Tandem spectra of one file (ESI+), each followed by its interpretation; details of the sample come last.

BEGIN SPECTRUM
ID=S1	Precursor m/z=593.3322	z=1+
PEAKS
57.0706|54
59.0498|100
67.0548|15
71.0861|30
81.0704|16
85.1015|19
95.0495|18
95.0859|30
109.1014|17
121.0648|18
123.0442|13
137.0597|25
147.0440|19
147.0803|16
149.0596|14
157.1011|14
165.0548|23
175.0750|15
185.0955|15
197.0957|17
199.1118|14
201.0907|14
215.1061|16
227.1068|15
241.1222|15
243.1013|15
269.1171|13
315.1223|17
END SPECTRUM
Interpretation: By mass alone: 157.1011 C12H13+, 123.0442 C7H7O2+, 121.0648 C8H9O+, 109.1014 C8H13+, 95.0859 C7H11+, 95.0495 C6H7O+, 85.1015 C6H13+, 81.0704 C6H9+, 71.0861 C5H11+, 67.0548 C5H7+. tR 417 s.

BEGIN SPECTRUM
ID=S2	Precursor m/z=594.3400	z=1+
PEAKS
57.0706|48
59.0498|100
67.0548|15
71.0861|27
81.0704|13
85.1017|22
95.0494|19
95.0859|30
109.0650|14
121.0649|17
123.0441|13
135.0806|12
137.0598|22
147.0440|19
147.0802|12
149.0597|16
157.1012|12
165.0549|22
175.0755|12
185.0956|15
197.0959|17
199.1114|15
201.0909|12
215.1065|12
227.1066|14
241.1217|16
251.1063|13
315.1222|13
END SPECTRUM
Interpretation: By mass alone: 157.1012 C12H13+, 135.0806 C9H11O+, 123.0441 C7H7O2+, 121.0649 C8H9O+, 109.0650 C7H9O+, 95.0859 C7H11+, 95.0494 C6H7O+, 85.1017 C6H13+, 81.0704 C6H9+, 71.0861 C5H11+, 67.0548 C5H7+. tR 417 s.

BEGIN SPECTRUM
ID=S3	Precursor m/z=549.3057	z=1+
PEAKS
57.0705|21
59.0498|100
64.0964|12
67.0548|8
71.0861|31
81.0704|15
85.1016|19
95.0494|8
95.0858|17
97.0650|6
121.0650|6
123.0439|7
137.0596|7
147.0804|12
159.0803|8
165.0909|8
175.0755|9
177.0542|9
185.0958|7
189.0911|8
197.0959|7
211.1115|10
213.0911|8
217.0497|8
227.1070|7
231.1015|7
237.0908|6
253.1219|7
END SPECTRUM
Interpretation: By mass alone: 147.0804 C10H11O+, 123.0439 C7H7O2+, 121.0650 C8H9O+, 97.0650 C6H9O+, 95.0858 C7H11+, 95.0494 C6H7O+, 85.1016 C6H13+, 81.0704 C6H9+, 71.0861 C5H11+, 67.0548 C5H7+. tR 408 s.

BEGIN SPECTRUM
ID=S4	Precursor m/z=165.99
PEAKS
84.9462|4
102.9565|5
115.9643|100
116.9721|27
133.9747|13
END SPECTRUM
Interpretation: Likely inorganic or metal-containing ion. Estimated probability 0.80. tR 415 s.

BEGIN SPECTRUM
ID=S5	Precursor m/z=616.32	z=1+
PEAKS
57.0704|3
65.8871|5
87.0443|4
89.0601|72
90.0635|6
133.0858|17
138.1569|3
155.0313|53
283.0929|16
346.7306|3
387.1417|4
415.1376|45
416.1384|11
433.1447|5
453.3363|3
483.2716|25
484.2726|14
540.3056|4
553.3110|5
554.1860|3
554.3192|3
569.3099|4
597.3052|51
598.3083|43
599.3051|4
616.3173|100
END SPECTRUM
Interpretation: By mass alone: 133.0858 C6H13O3+, 89.0601 C4H9O2+, 87.0443 C4H7O2+. tR 417 s.

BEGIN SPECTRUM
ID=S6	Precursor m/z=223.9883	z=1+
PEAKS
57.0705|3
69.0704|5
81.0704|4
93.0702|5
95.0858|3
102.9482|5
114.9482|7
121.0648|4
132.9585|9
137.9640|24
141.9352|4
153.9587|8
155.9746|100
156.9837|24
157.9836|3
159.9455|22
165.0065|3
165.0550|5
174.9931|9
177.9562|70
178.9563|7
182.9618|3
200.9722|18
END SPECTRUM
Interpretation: Likely inorganic or metal-containing ion. Estimated probability 0.80. tR 417 s.

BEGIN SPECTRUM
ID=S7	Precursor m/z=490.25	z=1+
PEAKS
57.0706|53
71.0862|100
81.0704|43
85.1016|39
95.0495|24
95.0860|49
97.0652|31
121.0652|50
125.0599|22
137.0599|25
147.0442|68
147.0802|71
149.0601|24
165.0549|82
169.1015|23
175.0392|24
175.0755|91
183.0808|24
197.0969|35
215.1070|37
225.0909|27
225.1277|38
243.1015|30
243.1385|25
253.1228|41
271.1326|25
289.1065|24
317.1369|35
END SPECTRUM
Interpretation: By mass alone: 169.1015 C13H13+, 137.0599 C8H9O2+, 125.0599 C7H9O2+, 121.0652 C8H9O+, 97.0652 C6H9O+, 95.0860 C7H11+, 95.0495 C6H7O+, 85.1016 C6H13+, 81.0704 C6H9+, 71.0862 C5H11+. tR 400 s.

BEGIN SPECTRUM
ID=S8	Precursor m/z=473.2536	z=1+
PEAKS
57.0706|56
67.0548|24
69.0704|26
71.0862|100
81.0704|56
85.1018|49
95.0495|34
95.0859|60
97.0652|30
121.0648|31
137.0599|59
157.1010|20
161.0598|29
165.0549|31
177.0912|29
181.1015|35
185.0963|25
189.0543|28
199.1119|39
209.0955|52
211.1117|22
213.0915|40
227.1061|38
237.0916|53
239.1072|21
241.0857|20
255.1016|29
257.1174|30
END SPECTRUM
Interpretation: By mass alone: 137.0599 C8H9O2+, 121.0648 C8H9O+, 97.0652 C6H9O+, 95.0859 C7H11+, 95.0495 C6H7O+, 85.1018 C6H13+, 81.0704 C6H9+, 69.0704 C5H9+, 67.0548 C5H7+. tR 414 s.

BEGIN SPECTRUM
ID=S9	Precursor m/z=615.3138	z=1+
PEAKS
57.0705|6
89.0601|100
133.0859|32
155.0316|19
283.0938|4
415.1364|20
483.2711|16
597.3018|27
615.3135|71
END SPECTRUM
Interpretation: By mass alone: 133.0859 C6H13O3+, 89.0601 C4H9O2+, 57.0705 C4H9+. tR 417 s.

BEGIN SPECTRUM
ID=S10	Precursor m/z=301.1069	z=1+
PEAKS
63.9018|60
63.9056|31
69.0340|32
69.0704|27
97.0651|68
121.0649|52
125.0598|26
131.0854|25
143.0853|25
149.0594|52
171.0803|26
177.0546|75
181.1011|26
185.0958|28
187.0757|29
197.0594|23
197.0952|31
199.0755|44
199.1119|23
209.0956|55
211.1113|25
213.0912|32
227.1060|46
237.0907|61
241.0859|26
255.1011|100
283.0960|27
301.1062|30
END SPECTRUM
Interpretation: By mass alone: 131.0854 C10H11+, 125.0598 C7H9O2+, 121.0649 C8H9O+, 97.0651 C6H9O+, 69.0704 C5H9+, 69.0340 C4H5O+. tR 408 s.

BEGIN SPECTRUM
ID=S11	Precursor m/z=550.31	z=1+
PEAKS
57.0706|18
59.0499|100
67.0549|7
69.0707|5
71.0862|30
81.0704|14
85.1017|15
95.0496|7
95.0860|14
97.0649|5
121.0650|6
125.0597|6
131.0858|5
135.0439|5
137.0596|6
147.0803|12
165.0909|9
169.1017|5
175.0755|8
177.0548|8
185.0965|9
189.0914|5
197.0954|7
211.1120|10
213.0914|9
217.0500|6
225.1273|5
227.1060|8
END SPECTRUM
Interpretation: Tentative composition C30H45O9+. What was isolated is the M+1 isotope of that ion. Estimated probability 0.80. tR 408 s.

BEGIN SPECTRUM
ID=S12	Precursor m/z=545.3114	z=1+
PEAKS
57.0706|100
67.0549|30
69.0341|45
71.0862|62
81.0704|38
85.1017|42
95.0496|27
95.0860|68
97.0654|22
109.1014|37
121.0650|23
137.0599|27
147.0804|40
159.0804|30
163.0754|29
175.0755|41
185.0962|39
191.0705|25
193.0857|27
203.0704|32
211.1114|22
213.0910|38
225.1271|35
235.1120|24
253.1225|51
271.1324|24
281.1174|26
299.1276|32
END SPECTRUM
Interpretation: By mass alone: 159.0804 C11H11O+, 147.0804 C10H11O+, 121.0650 C8H9O+, 109.1014 C8H13+, 97.0654 C6H9O+, 95.0860 C7H11+, 95.0496 C6H7O+, 85.1017 C6H13+, 81.0704 C6H9+. tR 403 s.

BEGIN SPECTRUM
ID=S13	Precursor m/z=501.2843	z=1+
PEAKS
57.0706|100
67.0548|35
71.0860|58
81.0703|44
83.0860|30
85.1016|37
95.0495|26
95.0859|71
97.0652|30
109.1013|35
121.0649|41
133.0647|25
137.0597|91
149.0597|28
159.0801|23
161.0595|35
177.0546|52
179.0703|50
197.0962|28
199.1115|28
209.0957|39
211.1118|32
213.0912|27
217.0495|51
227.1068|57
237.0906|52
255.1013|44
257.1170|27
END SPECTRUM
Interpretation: By mass alone: 133.0647 C9H9O+, 121.0649 C8H9O+, 109.1013 C8H13+, 97.0652 C6H9O+, 95.0859 C7H11+, 95.0495 C6H7O+, 85.1016 C6H13+, 83.0860 C6H11+, 81.0703 C6H9+, 71.0860 C5H11+, 67.0548 C5H7+. tR 406 s.

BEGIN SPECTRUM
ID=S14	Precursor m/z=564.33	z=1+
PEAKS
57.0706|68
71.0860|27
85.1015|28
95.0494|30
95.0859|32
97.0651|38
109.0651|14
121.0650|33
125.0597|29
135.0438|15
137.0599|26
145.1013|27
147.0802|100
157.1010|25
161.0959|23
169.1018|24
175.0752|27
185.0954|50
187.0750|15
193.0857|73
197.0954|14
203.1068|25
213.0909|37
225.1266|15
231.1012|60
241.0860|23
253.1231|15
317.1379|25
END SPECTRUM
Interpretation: By mass alone: 169.1018 C13H13+, 145.1013 C11H13+, 125.0597 C7H9O2+, 121.0650 C8H9O+, 109.0651 C7H9O+, 97.0651 C6H9O+, 95.0859 C7H11+, 95.0494 C6H7O+, 85.1015 C6H13+, 71.0860 C5H11+. tR 409 s.

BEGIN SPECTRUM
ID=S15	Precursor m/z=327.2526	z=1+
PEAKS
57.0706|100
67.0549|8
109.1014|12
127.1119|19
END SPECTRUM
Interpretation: By mass alone: 127.1119 C8H15O+, 109.1014 C8H13+, 67.0549 C5H7+. tR 415 s.

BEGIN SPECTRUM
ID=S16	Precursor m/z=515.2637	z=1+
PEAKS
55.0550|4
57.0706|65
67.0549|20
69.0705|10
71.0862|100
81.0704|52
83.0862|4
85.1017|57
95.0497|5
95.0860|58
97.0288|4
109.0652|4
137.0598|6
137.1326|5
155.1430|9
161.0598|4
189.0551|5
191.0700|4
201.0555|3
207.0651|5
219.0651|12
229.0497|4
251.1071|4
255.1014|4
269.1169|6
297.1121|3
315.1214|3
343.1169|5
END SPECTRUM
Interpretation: By mass alone: 155.1430 C10H19O+, 95.0860 C7H11+, 85.1017 C6H13+, 81.0704 C6H9+, 71.0862 C5H11+. tR 400 s.

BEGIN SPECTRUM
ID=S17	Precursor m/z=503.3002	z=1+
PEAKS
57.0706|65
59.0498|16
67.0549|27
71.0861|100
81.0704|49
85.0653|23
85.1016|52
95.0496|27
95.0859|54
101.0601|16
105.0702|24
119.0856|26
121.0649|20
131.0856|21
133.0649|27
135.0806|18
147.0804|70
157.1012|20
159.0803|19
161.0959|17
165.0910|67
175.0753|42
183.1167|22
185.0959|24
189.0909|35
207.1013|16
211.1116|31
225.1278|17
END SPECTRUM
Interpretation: By mass alone: 157.1012 C12H13+, 147.0804 C10H11O+, 135.0806 C9H11O+, 133.0649 C9H9O+, 131.0856 C10H11+, 121.0649 C8H9O+, 119.0856 C9H11+, 105.0702 C8H9+, 101.0601 C5H9O2+, 95.0859 C7H11+, 95.0496 C6H7O+, 85.1016 C6H13+, 85.0653 C5H9O+, 81.0704 C6H9+, 71.0861 C5H11+, 67.0549 C5H7+. tR 409 s.

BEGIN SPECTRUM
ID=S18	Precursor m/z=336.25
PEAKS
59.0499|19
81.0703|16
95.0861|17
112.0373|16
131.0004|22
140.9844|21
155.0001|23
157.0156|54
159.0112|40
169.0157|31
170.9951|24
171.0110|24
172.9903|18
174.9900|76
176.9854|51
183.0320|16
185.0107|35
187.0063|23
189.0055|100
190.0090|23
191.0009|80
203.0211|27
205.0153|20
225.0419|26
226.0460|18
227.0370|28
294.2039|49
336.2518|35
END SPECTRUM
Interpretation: By mass alone: 95.0861 C7H11+, 81.0703 C6H9+. tR 415 s.

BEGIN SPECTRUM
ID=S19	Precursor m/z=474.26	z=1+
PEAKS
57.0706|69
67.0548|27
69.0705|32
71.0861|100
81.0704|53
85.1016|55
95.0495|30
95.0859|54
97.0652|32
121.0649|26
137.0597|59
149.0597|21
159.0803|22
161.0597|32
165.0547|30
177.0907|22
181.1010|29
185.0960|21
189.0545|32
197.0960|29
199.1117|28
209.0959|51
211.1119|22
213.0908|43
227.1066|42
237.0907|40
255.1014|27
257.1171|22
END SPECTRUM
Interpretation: By mass alone: 121.0649 C8H9O+, 97.0652 C6H9O+, 95.0859 C7H11+, 95.0495 C6H7O+, 85.1016 C6H13+, 81.0704 C6H9+, 71.0861 C5H11+, 69.0705 C5H9+, 67.0548 C5H7+. tR 411 s.

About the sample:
Sample origin: Euphorbiaceae
Mass spectrometer: Q-Exactive Plus
Preparation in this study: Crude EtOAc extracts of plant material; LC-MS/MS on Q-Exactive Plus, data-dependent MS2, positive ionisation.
Material: plant crude extract
Method: Q-Exactive Plus, ddMS2, positive mode
Extract: ethyl acetate
Setting: New Caledonia
Title: New Caledonian Euphorbiaceae part2
